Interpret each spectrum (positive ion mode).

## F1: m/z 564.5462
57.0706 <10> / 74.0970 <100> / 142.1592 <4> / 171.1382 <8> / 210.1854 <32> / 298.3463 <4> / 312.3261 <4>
Low-mass fragments fit 171.1382 C10H19O2+, 74.0970 C4H12N+. Ranked ion formulas (unconfirmed): C35H70N3O2+ 0.45. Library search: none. RT = 714 s

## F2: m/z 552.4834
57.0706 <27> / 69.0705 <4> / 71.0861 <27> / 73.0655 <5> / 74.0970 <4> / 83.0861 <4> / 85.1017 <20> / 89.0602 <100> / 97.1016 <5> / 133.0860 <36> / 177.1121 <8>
[M+NH4]+ of C30H62O7; a weak lead is CCCCCCCCCCCCCCCCCCOCCOCCOCCOCCOCCOCCO or something close to it. Likely class: Organooxygen compounds. Confidence 0.67. RT = 714 s.
Peaks: 57.0706 = C4H9+; 69.0705 = C5H9+; 71.0861 = C5H11+; 73.0655 = C4H9O+; 85.1017 = C6H13+; 97.1016 = C7H13+
Structure candidates for C30H62O7 [M+NH4]+, most likely first: CCCCCCCCCCCCCCCCCCOCCOCCOCCOCCOCCOCCO: 0.67; something else: 0.33

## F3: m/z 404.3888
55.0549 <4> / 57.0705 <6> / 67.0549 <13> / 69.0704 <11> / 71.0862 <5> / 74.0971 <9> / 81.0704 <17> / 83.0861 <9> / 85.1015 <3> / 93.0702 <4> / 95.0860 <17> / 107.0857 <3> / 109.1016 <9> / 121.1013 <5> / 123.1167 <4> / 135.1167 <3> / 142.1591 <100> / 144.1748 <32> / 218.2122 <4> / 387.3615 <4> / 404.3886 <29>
[M+H]+ of C27H49NO; probably amylamine-C22:3, CCC=CCC=CCC=CCCCCCCCCCCCC(=O)NCCCCC or a near isomer. Likely class: Fatty Acyls. Confidence 0.89. RT = 722 s.
Peaks: 57.0705 = C4H9+; 67.0549 = C5H7+; 69.0704 = C5H9+; 71.0862 = C5H11+; 74.0971 = C4H12N+; 81.0704 = C6H9+; 83.0861 = C6H11+; 95.0860 = C7H11+; 109.1016 = C8H13+; 121.1013 = C9H13+; 142.1591 = C9H20N+; 144.1748 = C9H22N+; 404.3886 = precursor
Structure candidates for C27H49NO [M+H]+, most likely first: N-nonyloctadeca-9,12,15-trienamide, CCC=CCC=CCC=CCCCCCCCC(=O)NCCCCCCCCC: 0.27; amylamine-C22:3, CCC=CCC=CCC=CCCCCCCCCCCCC(=O)NCCCCC: 0.04; something else: 0.69

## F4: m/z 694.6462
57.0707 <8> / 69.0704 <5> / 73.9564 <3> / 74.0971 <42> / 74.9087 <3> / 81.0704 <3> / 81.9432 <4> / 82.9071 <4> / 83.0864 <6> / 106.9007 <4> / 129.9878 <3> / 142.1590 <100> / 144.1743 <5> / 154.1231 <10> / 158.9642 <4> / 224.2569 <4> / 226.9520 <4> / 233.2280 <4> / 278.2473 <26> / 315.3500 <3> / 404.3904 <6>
Low-mass fragments fit 154.1231 C9H16NO+, 142.1590 C9H20N+, 74.0971 C4H12N+. No formula scored well. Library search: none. RT = 728 s

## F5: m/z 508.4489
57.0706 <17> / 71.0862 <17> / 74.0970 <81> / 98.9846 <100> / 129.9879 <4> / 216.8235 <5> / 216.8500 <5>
Ranked ion formulas (unconfirmed): C28H63NO4P+ 0.82. If C28H63NO4P+: peaks explained: 98.9846 H4O4P+, 74.0970 C4H12N+, 71.0862 C5H11+, 57.0706 C4H9+. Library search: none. RT = 732 s

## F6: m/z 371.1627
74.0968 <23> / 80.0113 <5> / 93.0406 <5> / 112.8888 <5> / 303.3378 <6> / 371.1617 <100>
Reads as siloxane background ion. This scan alone may not settle the call. Confidence 0.93. RT = 734 s

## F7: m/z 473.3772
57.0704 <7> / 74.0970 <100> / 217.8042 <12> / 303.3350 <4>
Low-mass fragments fit 74.0970 C4H12N+, 57.0704 C4H9+. Ranked ion formulas (unconfirmed): C26H53N2O3S+ 0.23. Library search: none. RT = 736 s

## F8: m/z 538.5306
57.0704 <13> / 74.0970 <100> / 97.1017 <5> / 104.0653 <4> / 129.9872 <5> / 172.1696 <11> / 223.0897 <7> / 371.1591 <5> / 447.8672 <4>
Low-mass fragments fit 172.1696 C10H22NO+, 97.1017 C7H13+, 74.0970 C4H12N+, 57.0704 C4H9+. Ranked ion formulas (unconfirmed): C33H68N3O2+ 0.47. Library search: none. RT = 741 s

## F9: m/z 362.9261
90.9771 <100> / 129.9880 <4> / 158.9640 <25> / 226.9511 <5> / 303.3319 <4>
Likely salt cluster ion: C5H5O10Na6+. Confidence 0.94. RT = 745 s

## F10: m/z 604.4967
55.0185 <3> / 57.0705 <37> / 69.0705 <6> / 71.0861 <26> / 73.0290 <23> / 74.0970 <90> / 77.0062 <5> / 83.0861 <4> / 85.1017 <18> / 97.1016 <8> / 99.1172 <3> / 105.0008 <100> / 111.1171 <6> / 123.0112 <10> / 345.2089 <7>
Best ion formula, uncertain: C34H70NO5S+. Confidence 0.64. RT = 748 s.
Peaks: 57.0705 = C4H9+; 69.0705 = C5H9+; 71.0861 = C5H11+; 73.0290 = C3H5O2+; 77.0062 = C2H5OS+; 83.0861 = C6H11+; 85.1017 = C6H13+; 97.1016 = C7H13+; 105.0008 = C3H5O2S+; 111.1171 = C8H15+; 123.0112 = C3H7O3S+

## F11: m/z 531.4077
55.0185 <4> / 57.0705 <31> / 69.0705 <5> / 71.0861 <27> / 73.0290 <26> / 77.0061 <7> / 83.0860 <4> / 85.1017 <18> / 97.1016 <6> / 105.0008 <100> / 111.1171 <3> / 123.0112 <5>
[M+H]+ of C30H58O5S; probably CCCCCCCCCCCCOC(=O)CCSCCC(=O)OCCCCCCC(O)CCCCC or a near isomer. Likely class: Carboxylic acids and derivatives. Confidence 0.87. RT = 748 s.
Peaks: 55.0185 = C3H3O+; 57.0705 = C4H9+; 69.0705 = C5H9+; 71.0861 = C5H11+; 73.0290 = C3H5O2+; 77.0061 = C2H5OS+; 85.1017 = C6H13+; 97.1016 = C7H13+; 105.0008 = C3H5O2S+; 123.0112 = C3H7O3S+
Structure candidates for C30H58O5S [M+H]+, most likely first: Didodecyl 3,3'-sulphinylbispropionate, CCCCCCCCCCCCOC(=O)CC[S+]([O-])CCC(=O)OCCCCCCCCCCCC: 0.30; CCCCCCCCCCCCOC(=O)CCSCCC(=O)OCCCCCCC(O)CCCCC: 0.05; CCCCCCCCCCCCOC(=O)CCSCC(O)C(=O)OCCCCCCCCCCCC: 0.04; CC(C)CCCCCCCCCOC(=O)CC[S+]([O-])CCC(=O)OCCCCCCCCCC(C)C (in silico): 0.03; CCCCCCCCCCCCOC(=O)CCSCCC(=O)OCCCCCCCCCCCCO (in silico): 0.03; something else: 0.55

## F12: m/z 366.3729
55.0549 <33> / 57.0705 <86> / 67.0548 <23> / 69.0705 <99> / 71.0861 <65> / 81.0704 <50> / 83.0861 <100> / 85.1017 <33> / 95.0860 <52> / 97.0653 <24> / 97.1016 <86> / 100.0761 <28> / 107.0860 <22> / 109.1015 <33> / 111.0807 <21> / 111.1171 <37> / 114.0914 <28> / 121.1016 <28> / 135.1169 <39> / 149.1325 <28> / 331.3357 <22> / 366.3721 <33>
C24H48NO+; most likely C24H47NO as [M+H]+. No structure assigned. Likely class: Fatty Acyls. Confidence 0.95. RT = 749 s.
Peaks: 55.0549 = C4H7+; 57.0705 = C4H9+; 67.0548 = C5H7+; 69.0705 = C5H9+; 71.0861 = C5H11+; 81.0704 = C6H9+; 83.0861 = C6H11+; 85.1017 = C6H13+; 95.0860 = C7H11+; 97.0653 = C6H9O+; 97.1016 = C7H13+; 100.0761 = C5H10NO+; 107.0860 = C8H11+; 109.1015 = C8H13+; 111.0807 = C7H11O+; 111.1171 = C8H15+; 114.0914 = C6H12NO+; 121.1016 = C9H13+; 135.1169 = C10H15+; 149.1325 = C11H17+; 366.3721 = precursor

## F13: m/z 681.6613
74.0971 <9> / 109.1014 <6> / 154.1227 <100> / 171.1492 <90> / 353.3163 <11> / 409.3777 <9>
Low-mass fragments fit 171.1492 C9H19N2O+, 154.1227 C9H16NO+, 109.1014 C8H13+, 74.0971 C4H12N+. Ranked ion formulas (unconfirmed): C41H85N4O3+ 0.24. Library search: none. RT = 749 s

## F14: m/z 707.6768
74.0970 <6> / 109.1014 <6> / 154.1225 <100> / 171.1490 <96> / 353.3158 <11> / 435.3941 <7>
Low-mass fragments fit 109.1014 C8H13+, 74.0970 C4H12N+. No formula scored well. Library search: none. RT = 751 s

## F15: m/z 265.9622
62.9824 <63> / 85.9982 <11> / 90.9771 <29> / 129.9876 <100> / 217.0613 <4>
Reads as inorganic or metal-containing ion. Confidence 0.80. RT = 753 s

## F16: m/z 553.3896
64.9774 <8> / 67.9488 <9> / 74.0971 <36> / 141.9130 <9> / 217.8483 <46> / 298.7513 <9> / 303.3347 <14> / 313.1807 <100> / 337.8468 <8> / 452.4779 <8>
Ion formula C30H58NaO5S+; adduct and structure open. Another ion of the same compound would help confirm this. RT = 753 s

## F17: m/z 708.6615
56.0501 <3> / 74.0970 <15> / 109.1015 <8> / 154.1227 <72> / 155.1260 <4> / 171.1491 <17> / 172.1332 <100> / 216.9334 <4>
Ranked ion formulas (unconfirmed): C43H86N3O4+ 0.53. If C43H86N3O4+: main product ions: 172.1332 C9H18NO2+, 171.1491 C9H19N2O+, 154.1227 C9H16NO+, 109.1015 C8H13+, 74.0970 C4H12N+. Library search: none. RT = 756 s

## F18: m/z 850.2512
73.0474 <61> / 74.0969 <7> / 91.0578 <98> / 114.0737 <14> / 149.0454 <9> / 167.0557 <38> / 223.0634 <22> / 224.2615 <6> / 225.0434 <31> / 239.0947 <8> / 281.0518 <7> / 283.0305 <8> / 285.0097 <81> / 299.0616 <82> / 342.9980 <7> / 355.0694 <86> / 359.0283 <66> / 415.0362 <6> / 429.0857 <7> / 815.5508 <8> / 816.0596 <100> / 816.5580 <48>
Reads as siloxane background ion. Confidence 0.95. RT = 758 s

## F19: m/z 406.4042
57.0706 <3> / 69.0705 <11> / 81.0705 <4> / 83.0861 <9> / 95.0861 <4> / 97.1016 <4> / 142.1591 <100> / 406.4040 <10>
Ion formula C27H52NO+; adduct and structure open. Confidence 0.97. RT = 763 s.
Peaks: 69.0705 = C5H9+; 83.0861 = C6H11+; 142.1591 = C9H20N+; 406.4040 = precursor
Structure candidates for C27H51NO [M+H]+, most likely first: N-nonyloctadeca-9,12-dienamide, CCCCCC=CCC=CCCCCCCCC(=O)NCCCCCCCCC: 0.11; something else: 0.89

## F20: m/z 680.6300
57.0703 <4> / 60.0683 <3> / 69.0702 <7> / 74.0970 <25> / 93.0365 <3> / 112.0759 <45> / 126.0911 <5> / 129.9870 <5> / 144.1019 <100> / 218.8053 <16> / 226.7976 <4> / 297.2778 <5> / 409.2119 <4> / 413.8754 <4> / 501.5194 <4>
Low-mass fragments fit 144.1019 C7H14NO2+, 112.0759 C6H10NO+, 74.0970 C4H12N+, 69.0702 C5H9+. Ranked ion formulas (unconfirmed): C41H82N3O4+ 0.25. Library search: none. RT = 764 s

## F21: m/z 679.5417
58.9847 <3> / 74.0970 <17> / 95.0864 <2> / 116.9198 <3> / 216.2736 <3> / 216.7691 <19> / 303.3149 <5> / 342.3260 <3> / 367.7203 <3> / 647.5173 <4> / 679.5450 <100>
Precursor loses CH4O to 647.5173. Low-mass fragments fit 74.0970 C4H12N+. No formula scored well. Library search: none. RT = 764 s

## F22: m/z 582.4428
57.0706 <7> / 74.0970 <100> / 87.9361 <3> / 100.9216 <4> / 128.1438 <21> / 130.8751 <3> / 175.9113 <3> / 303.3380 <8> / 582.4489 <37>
Low-mass fragments fit 128.1438 C8H18N+, 74.0970 C4H12N+. No formula scored well. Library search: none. RT = 768 s

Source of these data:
Source given for the study: environmental samples
MS platform: Q Exactive HF
Preparation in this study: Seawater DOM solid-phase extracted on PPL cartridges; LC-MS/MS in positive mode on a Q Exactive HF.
Material: seawater dissolved organic matter
Extract: PPL solid-phase extraction
Method: LC-MS/MS positive mode, Q Exactive HF
Setting: incubation experiment E3
Dataset: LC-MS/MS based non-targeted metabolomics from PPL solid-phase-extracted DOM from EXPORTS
